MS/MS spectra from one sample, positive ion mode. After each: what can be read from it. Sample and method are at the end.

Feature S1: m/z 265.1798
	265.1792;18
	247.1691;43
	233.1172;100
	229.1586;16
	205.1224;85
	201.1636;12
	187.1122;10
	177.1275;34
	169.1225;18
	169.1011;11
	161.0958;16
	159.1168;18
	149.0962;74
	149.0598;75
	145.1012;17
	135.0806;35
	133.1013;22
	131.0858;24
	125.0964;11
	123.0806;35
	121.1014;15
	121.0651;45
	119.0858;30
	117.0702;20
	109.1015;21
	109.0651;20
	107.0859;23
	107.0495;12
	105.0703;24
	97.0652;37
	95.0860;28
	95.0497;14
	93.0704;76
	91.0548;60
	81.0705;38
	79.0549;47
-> Composition C16H25O3+; not identified further. (p = 0.99). RT 9.7 min.
Peaks:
- 265.1792 = C16H25O3+ precursor
- 247.1691 = C16H23O2+ (H2O lost)
- 229.1586 = C16H21O+ (2 H2O lost)
- 205.1224 = C13H17O2+ (C3H8O lost)
- 201.1636 = C15H21+ (CH2O2 + H2O lost)
- 187.1122 = C13H15O+ (C3H10O2 lost)
- 177.1275 = C12H17O+ (C4H8O2 lost)
- 169.1225 = C10H17O2+ (C6H8O lost)
- 169.1011 = C13H13+ (C3H12O3 lost)
- 161.0958 = C11H13O+ (C5H12O2 lost)
- 159.1168 = C12H15+ (C4H10O3 lost)
- 149.0962 = C10H13O+ (C6H12O2 lost)
- 149.0598 = C9H9O2+ (C7H16O lost)
- 145.1012 = C11H13+ (C5H12O3 lost)
- 135.0806 = C9H11O+ (C7H14O2 lost)
- 133.1013 = C10H13+ (C6H12O3 lost)
- 131.0858 = C10H11+ (C6H14O3 lost)
- 125.0964 = C8H13O+ (C8H12O2 lost)
- 123.0806 = C8H11O+ (C8H14O2 lost)
- 121.1014 = C9H13+ (C7H12O3 lost)
- 121.0651 = C8H9O+ (C8H16O2 lost)
- 119.0858 = C9H11+ (C7H14O3 lost)
- 117.0702 = C9H9+ (C7H16O3 lost)
- 109.1015 = C8H13+ (C8H12O3 lost)
- 109.0651 = C7H9O+ (C9H16O2 lost)
- 107.0859 = C8H11+ (C8H14O3 lost)
- 107.0495 = C7H7O+ (C9H18O2 lost)
- 105.0703 = C8H9+ (C8H16O3 lost)
- 97.0652 = C6H9O+ (C10H16O2 lost)
- 95.0860 = C7H11+ (C9H14O3 lost)
- 95.0497 = C6H7O+ (C10H18O2 lost)
- 93.0704 = C7H9+ (C9H16O3 lost)
- 91.0548 = C7H7+ (C9H18O3 lost)
- 81.0705 = C6H9+ (C10H16O3 lost)
- 79.0549 = C6H7+ (C10H18O3 lost)

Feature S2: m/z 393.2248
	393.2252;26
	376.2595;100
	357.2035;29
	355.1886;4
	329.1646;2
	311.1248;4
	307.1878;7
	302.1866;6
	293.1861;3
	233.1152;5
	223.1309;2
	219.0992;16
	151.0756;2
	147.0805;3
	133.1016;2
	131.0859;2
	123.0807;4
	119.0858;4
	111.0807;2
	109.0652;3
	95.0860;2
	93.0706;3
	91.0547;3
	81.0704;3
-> Ion formula probably C20H34NaO6+. The call may need more than this one scan. RT 9.7 min.

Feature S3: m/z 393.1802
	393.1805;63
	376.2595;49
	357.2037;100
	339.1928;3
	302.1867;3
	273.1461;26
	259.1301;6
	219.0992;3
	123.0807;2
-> Likely formula C20H31ClO4 ([M+Na]+, ion C20H31ClNaO4+). (p = 0.75). RT 9.7 min.
Peaks:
- 393.1805 = C20H31ClNaO4+ precursor
- 357.2037 = C20H30NaO4+ (HCl lost)
- 273.1461 = C15H22NaO3+ (C5H9ClO lost)
- 259.1301 = C14H20NaO3+ (C6H11ClO lost)

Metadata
Organism or sample type: Pseudo-nitzschia australis
MS platform: Q Exactive
Preparation in this study: Cells extracted with 20% MeOH; supernatants enriched and desalted by PPL solid phase extraction. Q Exactive, top5 DDA MS/MS, positive mode.
Method: Q Exactive, positive mode, top5 DDA
Material: cell extract
Extract: 20% methanol
Project: Pseudonitzschia Cell Extracts 191228
Accession: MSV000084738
